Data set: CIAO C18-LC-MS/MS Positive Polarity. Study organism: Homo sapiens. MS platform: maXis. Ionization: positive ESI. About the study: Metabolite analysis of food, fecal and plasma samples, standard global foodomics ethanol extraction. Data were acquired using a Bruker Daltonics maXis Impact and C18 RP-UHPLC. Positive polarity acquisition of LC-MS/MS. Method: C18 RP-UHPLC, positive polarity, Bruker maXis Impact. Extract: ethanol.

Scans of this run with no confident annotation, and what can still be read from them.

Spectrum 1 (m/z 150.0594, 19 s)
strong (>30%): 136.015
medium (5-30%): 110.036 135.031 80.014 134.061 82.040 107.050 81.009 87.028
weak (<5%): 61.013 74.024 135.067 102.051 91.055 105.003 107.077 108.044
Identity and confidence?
The ion is C5H12NO2S+. This scan alone may not settle the call. Much of the strong signal is not assigned to this ion.

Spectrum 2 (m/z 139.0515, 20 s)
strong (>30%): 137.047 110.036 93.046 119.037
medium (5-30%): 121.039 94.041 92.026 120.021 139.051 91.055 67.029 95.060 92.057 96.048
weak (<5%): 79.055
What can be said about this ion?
Neutral losses: CH2O2 to 93.046. Likely Urocanic acid, O=C(O)C=Cc1cnc[nH]1 (C6H6N2O2, [M+H]+).

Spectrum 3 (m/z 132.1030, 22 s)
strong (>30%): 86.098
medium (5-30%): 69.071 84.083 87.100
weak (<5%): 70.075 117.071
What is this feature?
Neutral losses: CH2O2 to 86.098. Tentatively Leucine, CC(C)CC(N)C(=O)O or a related isomer (C6H13NO2, [M+H]+). Class: Carboxylic acids and derivatives.
Candidates for C6H13NO2 [M+H]+, with the chance of each: Leucine, CC(C)CC(N)C(=O)O, p=0.62; Isoleucine, CCC(C)C(N)C(=O)O, p=0.05; none of these, p=0.33
